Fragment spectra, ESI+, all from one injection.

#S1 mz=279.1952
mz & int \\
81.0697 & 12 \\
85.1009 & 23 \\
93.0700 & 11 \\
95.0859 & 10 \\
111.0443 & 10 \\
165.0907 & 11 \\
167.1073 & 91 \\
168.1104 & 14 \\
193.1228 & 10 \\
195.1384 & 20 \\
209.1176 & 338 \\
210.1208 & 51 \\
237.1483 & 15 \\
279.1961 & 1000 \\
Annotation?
Ion C17H27O3+, likely [M+H]+ of C17H26O3; structure open. Confidence 0.87. Observed at 27.3 min.
Peak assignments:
279.1961 C17H27O3+ precursor
237.1483 C14H21O3+ (loss of C3H6)
209.1176 C12H17O3+ (loss of C5H10)
195.1384 C12H19O2+ (loss of C5H8O)
167.1073 C10H15O2+
85.1009 C6H13+

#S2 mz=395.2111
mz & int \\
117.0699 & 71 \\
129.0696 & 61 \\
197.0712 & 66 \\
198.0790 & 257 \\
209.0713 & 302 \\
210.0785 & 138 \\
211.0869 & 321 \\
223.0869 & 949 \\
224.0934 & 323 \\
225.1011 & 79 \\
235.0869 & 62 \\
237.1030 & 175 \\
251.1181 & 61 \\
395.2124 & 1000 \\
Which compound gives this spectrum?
Candidate ion formulas, none certain: C19H31N4O3S+ (93% of fragment height). Fragments with one fitting formula: 129.0696 C10H9+, 117.0699 C9H9+. Observed at 27.9 min.

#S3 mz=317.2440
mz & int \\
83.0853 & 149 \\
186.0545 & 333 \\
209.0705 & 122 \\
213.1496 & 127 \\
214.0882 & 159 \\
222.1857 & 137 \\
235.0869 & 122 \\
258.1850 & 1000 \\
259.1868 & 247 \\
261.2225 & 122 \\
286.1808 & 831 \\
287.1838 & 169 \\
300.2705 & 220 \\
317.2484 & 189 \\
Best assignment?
Fragments with one fitting formula: 83.0853 C6H11+. Observed at 27.6 min.

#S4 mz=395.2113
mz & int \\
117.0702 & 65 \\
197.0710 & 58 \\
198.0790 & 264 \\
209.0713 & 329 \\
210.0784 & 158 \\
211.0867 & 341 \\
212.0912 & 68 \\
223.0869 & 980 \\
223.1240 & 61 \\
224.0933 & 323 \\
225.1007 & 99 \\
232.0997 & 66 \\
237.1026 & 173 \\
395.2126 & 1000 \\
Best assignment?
Candidate ion formulas, none certain: C27H27N2O+ (78% of fragment height). The first would be C27H26N2O as [M+H]+. If C27H27N2O+: fragments: 237.1026 C15H13N2O+, 223.1240 C15H15N2+, 223.0869 C14H11N2O+, 211.0867 C13H11N2O+, 209.0713 C13H9N2O+, 197.0710 C12H9N2O+, 117.0702 C9H9+. Observed at 28.0 min.

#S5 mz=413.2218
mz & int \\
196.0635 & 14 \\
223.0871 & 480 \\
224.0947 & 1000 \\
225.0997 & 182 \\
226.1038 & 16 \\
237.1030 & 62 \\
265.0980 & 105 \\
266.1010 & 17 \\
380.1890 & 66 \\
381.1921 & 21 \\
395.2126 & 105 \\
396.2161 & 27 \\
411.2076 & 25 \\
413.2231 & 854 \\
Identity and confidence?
Ion C27H29N2O2+, likely [M+H]+ of C27H28N2O2; structure open. Confidence 0.87. Observed at 27.3 min.
Peak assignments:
413.2231 C27H29N2O2+ precursor
395.2126 C27H27N2O+ (loss of H2O)
265.0980 C16H13N2O2+
237.1030 C15H13N2O+
224.0947 C14H12N2O+•
223.0871 C14H11N2O+

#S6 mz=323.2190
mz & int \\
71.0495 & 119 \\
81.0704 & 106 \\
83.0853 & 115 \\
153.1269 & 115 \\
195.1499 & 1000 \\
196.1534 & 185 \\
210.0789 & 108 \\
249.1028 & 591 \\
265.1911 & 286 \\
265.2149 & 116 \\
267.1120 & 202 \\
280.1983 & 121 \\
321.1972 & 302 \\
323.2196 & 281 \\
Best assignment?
Best ion formula, uncertain: C17H32NaO4+. The call may need more than this one scan. Much of the strong signal is not assigned to this ion. Observed at 27.4 min.

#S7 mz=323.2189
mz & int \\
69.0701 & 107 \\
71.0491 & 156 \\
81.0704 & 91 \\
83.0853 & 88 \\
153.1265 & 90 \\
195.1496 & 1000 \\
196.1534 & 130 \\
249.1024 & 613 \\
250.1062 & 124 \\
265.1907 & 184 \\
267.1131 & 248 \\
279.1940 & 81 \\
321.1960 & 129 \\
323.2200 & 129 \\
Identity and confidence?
Fragments with one fitting formula: 83.0853 C6H11+, 81.0704 C6H9+, 71.0491 C4H7O+, 69.0701 C5H9+. Observed at 27.4 min.

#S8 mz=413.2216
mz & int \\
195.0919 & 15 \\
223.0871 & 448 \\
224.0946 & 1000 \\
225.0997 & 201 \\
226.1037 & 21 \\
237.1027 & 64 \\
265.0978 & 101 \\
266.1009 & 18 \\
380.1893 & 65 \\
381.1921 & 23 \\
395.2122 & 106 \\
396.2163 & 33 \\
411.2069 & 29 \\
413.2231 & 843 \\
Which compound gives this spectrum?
Ion C27H29N2O2+, likely [M+H]+ of C27H28N2O2; structure open. Confidence 0.87. Observed at 27.3 min.
Peak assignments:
413.2231 C27H29N2O2+ precursor
395.2122 C27H27N2O+ (loss of H2O)
265.0978 C16H13N2O2+
237.1027 C15H13N2O+
224.0946 C14H12N2O+•
223.0871 C14H11N2O+

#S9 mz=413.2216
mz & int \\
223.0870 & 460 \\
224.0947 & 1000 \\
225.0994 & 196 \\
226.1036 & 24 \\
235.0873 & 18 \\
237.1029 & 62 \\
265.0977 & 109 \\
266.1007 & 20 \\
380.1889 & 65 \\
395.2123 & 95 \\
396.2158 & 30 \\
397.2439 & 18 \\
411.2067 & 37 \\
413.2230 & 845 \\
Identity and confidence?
Ion C27H29N2O2+, likely [M+H]+ of C27H28N2O2; structure open. Confidence 0.87. Observed at 27.3 min.
Peak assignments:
413.2230 C27H29N2O2+ precursor
395.2123 C27H27N2O+ (loss of H2O)
265.0977 C16H13N2O2+
237.1029 C15H13N2O+
224.0947 C14H12N2O+•
223.0870 C14H11N2O+

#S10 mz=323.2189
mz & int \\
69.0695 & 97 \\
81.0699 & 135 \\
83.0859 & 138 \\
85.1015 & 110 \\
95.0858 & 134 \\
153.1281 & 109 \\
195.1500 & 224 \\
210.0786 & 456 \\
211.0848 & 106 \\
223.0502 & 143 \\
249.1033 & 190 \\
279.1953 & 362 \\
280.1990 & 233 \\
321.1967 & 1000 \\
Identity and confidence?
Fragments with one fitting formula: 153.1281 C10H17O+, 95.0858 C7H11+, 85.1015 C6H13+, 83.0859 C6H11+, 81.0699 C6H9+, 69.0695 C5H9+. Observed at 27.3 min.

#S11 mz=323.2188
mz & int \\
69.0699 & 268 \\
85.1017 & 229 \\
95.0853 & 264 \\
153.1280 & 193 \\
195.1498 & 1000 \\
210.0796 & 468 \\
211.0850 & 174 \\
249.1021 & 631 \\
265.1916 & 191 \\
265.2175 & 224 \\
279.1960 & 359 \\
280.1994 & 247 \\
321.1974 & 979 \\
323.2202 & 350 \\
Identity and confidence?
Fragments with one fitting formula: 153.1280 C10H17O+, 95.0853 C7H11+, 85.1017 C6H13+, 69.0699 C5H9+. Observed at 27.3 min.

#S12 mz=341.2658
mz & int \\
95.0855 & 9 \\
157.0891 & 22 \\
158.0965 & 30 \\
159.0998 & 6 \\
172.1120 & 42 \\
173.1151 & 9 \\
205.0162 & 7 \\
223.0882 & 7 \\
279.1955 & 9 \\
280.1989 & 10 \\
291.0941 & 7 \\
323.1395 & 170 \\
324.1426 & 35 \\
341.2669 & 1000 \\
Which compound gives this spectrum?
Ion formula C18H38NaO4+; adduct and structure open. Another ion of the same compound would help confirm this. Observed at 27.2 min.

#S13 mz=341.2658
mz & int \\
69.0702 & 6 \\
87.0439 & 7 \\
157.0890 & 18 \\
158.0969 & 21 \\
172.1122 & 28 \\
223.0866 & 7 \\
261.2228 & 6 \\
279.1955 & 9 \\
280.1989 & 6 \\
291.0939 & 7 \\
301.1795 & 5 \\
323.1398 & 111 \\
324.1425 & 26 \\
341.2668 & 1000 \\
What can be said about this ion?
Ion formula C18H38NaO4+; adduct and structure open. Another ion of the same compound would help confirm this. Observed at 27.3 min.

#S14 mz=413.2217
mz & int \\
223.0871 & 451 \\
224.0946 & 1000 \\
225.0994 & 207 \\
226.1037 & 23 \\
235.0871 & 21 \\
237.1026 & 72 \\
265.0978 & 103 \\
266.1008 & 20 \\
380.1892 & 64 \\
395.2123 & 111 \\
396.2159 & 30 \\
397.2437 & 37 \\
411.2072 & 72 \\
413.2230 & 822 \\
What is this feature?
Ion C27H29N2O2+, likely [M+H]+ of C27H28N2O2; structure open. Confidence 0.87. Observed at 27.2 min.
Peak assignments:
413.2230 C27H29N2O2+ precursor
395.2123 C27H27N2O+ (loss of H2O)
265.0978 C16H13N2O2+
237.1026 C15H13N2O+
224.0946 C14H12N2O+•
223.0871 C14H11N2O+

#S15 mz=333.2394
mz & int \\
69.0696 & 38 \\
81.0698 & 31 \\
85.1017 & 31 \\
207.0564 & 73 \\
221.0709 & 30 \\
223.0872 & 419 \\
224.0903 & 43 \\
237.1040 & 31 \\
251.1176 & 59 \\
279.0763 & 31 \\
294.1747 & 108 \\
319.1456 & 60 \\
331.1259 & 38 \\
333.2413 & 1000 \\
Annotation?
Fragments with one fitting formula: 85.1017 C6H13+, 81.0698 C6H9+, 69.0696 C5H9+. Observed at 27.1 min.

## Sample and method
Organism or sample type: Pseudomonas aurantiaca
Mass spectrometer: maXis
Preparation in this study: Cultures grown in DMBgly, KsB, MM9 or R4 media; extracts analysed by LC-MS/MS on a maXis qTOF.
Medium: KsB
Strain: PB-St2
Project: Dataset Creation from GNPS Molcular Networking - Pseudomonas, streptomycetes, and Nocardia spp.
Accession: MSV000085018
